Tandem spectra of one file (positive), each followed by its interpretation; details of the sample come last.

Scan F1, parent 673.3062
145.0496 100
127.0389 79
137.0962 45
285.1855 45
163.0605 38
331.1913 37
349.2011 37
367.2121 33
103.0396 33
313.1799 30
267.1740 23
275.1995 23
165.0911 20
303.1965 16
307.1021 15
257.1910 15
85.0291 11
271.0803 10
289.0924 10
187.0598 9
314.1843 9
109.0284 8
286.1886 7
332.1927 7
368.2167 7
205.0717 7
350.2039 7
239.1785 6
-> Ion C32H49O15+, likely [M+H]+ of C32H48O15; structure open. Estimated probability 0.81. It comes off at 4.2 min.
Peak formulas, by exact mass: 367.2121 C20H31O6+ | 349.2011 C20H29O5+ | 331.1913 C20H27O4+ | 313.1799 C20H25O3+ | 307.1021 C12H19O9+ | 303.1965 C19H27O3+ | 289.0924 C12H17O8+ | 285.1855 C19H25O2+ | 267.1740 C19H23O+ | 257.1910 C18H25O+ | 205.0717 C8H13O6+ | 187.0598 C8H11O5+ | 165.0911 C10H13O2+ | 163.0605 C6H11O5+ | 145.0496 C6H9O4+ | 137.0962 C9H13O+ | 127.0389 C6H7O3+ | 109.0284 C6H5O2+ | 103.0396 C4H7O3+ | 85.0291 C4H5O2+

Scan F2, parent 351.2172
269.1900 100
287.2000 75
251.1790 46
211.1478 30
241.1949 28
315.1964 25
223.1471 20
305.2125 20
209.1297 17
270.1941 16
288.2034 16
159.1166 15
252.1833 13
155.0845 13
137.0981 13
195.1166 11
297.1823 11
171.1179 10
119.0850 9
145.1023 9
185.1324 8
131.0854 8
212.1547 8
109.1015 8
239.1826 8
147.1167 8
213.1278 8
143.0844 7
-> Ion C20H31O5+, likely [M+H]+ of C20H30O5; structure open. Estimated probability 0.89. It comes off at 3.8 min.
Peak formulas, by exact mass: 315.1964 C20H27O3+ (2 H2O lost) | 287.2000 C19H27O2+ (CH2O2 + H2O lost) | 269.1900 C19H25O+ (CH6O4 lost) | 251.1790 C19H23+ | 241.1949 C18H25+ | 185.1324 C14H17+ | 171.1179 C13H15+ | 159.1166 C12H15+ | 147.1167 C11H15+ | 131.0854 C10H11+ | 119.0850 C9H11+ | 109.1015 C8H13+

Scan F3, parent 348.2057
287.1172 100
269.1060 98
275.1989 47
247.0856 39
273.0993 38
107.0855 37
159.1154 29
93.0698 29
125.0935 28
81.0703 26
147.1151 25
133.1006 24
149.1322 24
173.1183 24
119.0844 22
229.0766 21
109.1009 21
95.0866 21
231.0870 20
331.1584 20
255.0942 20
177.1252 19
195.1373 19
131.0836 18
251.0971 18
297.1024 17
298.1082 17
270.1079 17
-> By mass alone: 149.1322 C11H17+, 109.1009 C8H13+, 107.0855 C8H11+, 93.0698 C7H9+, 81.0703 C6H9+. Formula: undetermined. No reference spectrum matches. It comes off at 5.0 min.

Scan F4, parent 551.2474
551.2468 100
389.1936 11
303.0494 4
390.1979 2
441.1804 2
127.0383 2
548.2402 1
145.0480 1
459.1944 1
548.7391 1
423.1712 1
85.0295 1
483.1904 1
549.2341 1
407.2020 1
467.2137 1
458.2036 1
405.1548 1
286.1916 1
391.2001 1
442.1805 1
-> Ion C26H40NaO11+, likely [M+Na]+ of C26H40O11; structure open. Estimated probability 0.82. It comes off at 3.9 min.
Peak formulas, by exact mass: 551.2468 precursor | 389.1936 C20H30NaO6+ | 303.0494 C15H11O7+ | 145.0480 C4H10NaO4+ | 127.0383 C6H7O3+

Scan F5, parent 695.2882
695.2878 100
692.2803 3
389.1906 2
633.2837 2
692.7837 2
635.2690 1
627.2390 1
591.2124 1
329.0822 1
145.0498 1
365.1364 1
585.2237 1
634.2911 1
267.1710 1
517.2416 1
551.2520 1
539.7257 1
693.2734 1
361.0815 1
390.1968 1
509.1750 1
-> Composition C32H48NaO15+; not identified further. Another ion of the same compound would help confirm this. It comes off at 4.2 min.

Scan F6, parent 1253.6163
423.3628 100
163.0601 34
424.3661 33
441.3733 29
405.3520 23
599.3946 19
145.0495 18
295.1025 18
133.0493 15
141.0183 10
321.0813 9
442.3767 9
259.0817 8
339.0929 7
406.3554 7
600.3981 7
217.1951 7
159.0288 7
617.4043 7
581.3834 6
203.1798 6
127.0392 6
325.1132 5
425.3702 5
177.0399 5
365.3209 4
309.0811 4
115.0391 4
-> Tentatively CC1(C)CC(OC2OCC(O)C(O)C2OC2OC(CO)C(O)C(O)C2O)C2(C)CCC3(C)C(=CCC4C5(C)CCC(OC6OC(C(=O)O)C(O)C(O)C6OC6OC(CO)C(O)C(O)C6OC6OC(CO)C(O)C(O)C6O)C(C)(CO)C5CCC43C)C2C1 or a related isomer (C59H96O28, [M+H]+). Estimated probability 0.51. It comes off at 4.5 min.
Peak formulas, by exact mass: 441.3733 C30H49O2+ | 423.3628 C30H47O+ | 405.3520 C30H45+ | 365.3209 C27H41+ | 339.0929 C12H19O11+ | 325.1132 C12H21O10+ | 321.0813 C12H17O10+ | 295.1025 C11H19O9+ | 259.0817 C11H15O7+ | 217.1951 C16H25+ | 203.1798 C15H23+ | 177.0399 C6H9O6+ | 163.0601 C6H11O5+ | 159.0288 C6H7O5+ | 145.0495 C6H9O4+ | 141.0183 C6H5O4+ | 133.0493 C5H9O4+ | 127.0392 C6H7O3+

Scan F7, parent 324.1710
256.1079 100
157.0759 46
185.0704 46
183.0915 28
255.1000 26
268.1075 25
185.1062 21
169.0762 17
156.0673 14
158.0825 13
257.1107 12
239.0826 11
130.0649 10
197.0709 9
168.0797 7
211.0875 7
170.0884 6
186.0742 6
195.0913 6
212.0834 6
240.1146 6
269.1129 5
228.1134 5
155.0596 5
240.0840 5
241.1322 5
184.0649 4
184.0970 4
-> [M+H]+ of C19H21N3O2, probably neoechinulin A, C=CC(C)(C)c1[nH]c2ccccc2c1C=C1NC(=O)C(C)NC1=O. Likely class: Carboxylic acids and derivatives. Estimated probability 0.87. It comes off at 5.1 min.
Peak formulas, by exact mass: 268.1075 C15H14N3O2+ (C4H8 lost) | 256.1079 C14H14N3O2+ (*c1[nH]c2ccccc2c1C=C1NC(=O)C(C)NC1=O) | 255.1000 C14H13N3O2+• | 239.0826 C14H11N2O2+ (C5H11N lost) | 228.1134 C13H14N3O+ (C6H8O lost) | 211.0875 C13H11N2O+ | 197.0709 C12H9N2O+ | 195.0913 C13H11N2+ | 185.0704 C11H9N2O+ | 183.0915 C12H11N2+ | 169.0762 C11H9N2+ | 157.0759 C10H9N2+ | 156.0673 C10H8N2+• | 155.0596 C10H7N2+ | 130.0649 C9H8N+ indolylmethyl (quinolinium)
Ranked candidates for C19H21N3O2 [M+H]+: 0.87 neoechinulin A, C=CC(C)(C)c1[nH]c2ccccc2c1C=C1NC(=O)C(C)NC1=O | 0.13 other

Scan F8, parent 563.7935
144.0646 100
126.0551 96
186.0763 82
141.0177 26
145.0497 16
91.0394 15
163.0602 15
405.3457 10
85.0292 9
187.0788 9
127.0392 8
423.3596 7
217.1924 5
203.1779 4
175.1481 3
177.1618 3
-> By mass alone: 163.0602 C6H11O5+, 145.0497 C6H9O4+, 127.0392 C6H7O3+, 126.0551 C6H8NO2+, 91.0394 C3H7O3+. Formula: undetermined. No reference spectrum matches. It comes off at 5.4 min.

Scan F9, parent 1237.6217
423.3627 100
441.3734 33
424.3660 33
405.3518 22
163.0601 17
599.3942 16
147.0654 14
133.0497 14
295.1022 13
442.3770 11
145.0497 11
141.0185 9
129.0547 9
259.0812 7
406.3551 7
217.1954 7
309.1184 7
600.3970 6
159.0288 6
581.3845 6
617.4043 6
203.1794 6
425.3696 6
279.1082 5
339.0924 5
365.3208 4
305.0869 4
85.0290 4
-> Tentatively CC1OC(OC2C(OC3C(OC4CCC5(C)C(CCC6(C)C5CC=C5C7CC(C)(C)CC(OC8OCC(O)C(O)C8OC8OC(CO)C(O)C(O)C8O)C7(C)CCC56C)C4(C)CO)OC(C(=O)O)C(O)C3O)OC(CO)C(O)C2O)C(O)C(O)C1O or a related isomer (C59H96O27, [M+H]+). Estimated probability 0.52. It comes off at 4.6 min.
Peak formulas, by exact mass: 441.3734 C30H49O2+ | 423.3627 C30H47O+ | 405.3518 C30H45+ | 339.0924 C12H19O11+ | 309.1184 C12H21O9+ | 295.1022 C11H19O9+ | 279.1082 C11H19O8+ | 259.0812 C11H15O7+ | 217.1954 C16H25+ | 203.1794 C15H23+ | 163.0601 C6H11O5+ | 159.0288 C6H7O5+ | 147.0654 C6H11O4+ | 145.0497 C6H9O4+ | 141.0185 C6H5O4+ | 133.0497 C5H9O4+ | 129.0547 C6H9O3+
Ranked candidates for C59H96O27 [M+H]+: 0.07 CC1OC(OC2C(OC3C(C(=O)O)OC(OC4CCC5(C)C(CCC6(C)C5CCC57OCC8(CCC(C)(C)CC85)C(O)CC67C)C4(C)C)C(OC4OC(CO)C(OC5OC(CO)C(O)C5O)C(O)C4O)C3O)OC(CO)C(O)C2O)C(O)C(O)C1O | 0.06 CC1OC(OC2C(OC3C(O)C(C(=O)O)OC(OC4CCC5(C)C(CCC6(C)C5CCC57OCC8(CCC(C)(C)CC85)C(O)CC67C)C4(C)C)C3OC3OC(CO)C(OC4OCC(O)C(O)C4O)C(O)C3O)OC(CO)C(O)C2O)C(O)C(O)C1O | 0.04 CC1OC(OC2C(OC3C(OC4CCC5(C)C(CCC6(C)C5CC=C5C7CC(C)(C)CC(OC8OCC(O)C(O)C8OC8OC(CO)C(O)C(O)C8O)C7(C)CCC56C)C4(C)CO)OC(C(=O)O)C(O)C3O)OC(CO)C(O)C2O)C(O)C(O)C1O | 0.83 other

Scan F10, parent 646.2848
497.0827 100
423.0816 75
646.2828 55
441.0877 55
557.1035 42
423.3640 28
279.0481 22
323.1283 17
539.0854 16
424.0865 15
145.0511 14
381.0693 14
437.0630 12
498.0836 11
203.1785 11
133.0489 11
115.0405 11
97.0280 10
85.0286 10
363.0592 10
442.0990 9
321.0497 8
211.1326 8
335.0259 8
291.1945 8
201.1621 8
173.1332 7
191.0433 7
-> By mass alone: 173.1332 C13H17+, 145.0511 C7H5N4+, 85.0286 C4H5O2+. Formula: undetermined. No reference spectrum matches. It comes off at 4.5 min.

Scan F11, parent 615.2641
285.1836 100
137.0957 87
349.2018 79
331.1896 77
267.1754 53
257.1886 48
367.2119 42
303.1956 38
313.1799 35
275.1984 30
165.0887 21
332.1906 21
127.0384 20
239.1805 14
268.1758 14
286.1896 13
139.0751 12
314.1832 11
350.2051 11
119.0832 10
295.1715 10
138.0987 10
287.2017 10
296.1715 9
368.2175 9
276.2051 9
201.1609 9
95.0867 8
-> Ion C29H43O14+, likely [M+H]+ of C29H42O14; structure open. Estimated probability 0.79. It comes off at 4.2 min.
Peak formulas, by exact mass: 367.2119 C20H31O6+ | 349.2018 C20H29O5+ | 331.1896 C20H27O4+ | 313.1799 C20H25O3+ | 303.1956 C19H27O3+ | 287.2017 C19H27O2+ | 267.1754 C19H23O+ | 239.1805 C18H23+ | 139.0751 C8H11O2+ | 137.0957 C9H13O+ | 127.0384 C6H7O3+

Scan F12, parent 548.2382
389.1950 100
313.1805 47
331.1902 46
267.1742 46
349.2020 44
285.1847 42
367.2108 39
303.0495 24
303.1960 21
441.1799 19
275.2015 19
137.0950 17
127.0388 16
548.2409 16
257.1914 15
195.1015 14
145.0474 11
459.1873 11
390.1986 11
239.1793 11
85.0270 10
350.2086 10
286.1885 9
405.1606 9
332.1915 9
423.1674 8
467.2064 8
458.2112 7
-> By mass alone: 127.0388 C6H7O3+. Formula: undetermined. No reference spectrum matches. It comes off at 4.0 min.

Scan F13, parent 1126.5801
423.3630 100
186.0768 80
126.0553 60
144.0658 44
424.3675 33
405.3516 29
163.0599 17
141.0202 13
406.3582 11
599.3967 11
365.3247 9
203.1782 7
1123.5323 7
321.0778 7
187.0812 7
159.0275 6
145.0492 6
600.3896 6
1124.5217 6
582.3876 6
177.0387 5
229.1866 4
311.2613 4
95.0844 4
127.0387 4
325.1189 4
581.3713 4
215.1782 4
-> By mass alone: 144.0658 C6H10NO3+, 126.0553 C6H8NO2+. Formula: undetermined. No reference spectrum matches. It comes off at 5.5 min.

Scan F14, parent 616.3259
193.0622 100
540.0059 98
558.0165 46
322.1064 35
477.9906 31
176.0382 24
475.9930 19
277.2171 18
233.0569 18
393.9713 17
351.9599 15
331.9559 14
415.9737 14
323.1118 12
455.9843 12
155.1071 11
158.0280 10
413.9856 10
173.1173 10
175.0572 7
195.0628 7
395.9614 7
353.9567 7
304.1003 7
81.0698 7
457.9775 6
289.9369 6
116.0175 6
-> By mass alone: 173.1173 C9H17O3+, 155.1071 C9H15O2+, 81.0698 C6H9+. Formula: undetermined. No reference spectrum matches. It comes off at 5.1 min.

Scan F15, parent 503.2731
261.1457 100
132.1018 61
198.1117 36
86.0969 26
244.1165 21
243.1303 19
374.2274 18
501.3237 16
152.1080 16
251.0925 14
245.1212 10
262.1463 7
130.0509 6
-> Ion C22H39N4O9+, likely [M+H]+ of C22H38N4O9; structure open. Likely class: Carboxylic acids and derivatives. Estimated probability 0.97. It comes off at 3.8 min.
Peak formulas, by exact mass: 374.2274 C17H32N3O6+ | 244.1165 C9H16N4O4+• | 243.1303 C6H19N4O6+ | 198.1117 C10H16NO3+ | 152.1080 C9H14NO+ | 132.1018 C6H14NO2+ | 130.0509 C5H8NO3+ | 86.0969 C5H12N+
Ranked candidates for C22H38N4O9 [M+H]+: 0.12 CC(C)CC(NC(=O)CCC(NC(=O)C(CC(C)C)NC(=O)CCC(N)C(=O)O)C(=O)O)C(=O)O (in silico) | 0.88 other

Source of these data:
Source given for the study: food metagenome
MS platform: maXis
Material: pinto beans
Project: GFOP - subsets - Qemistree
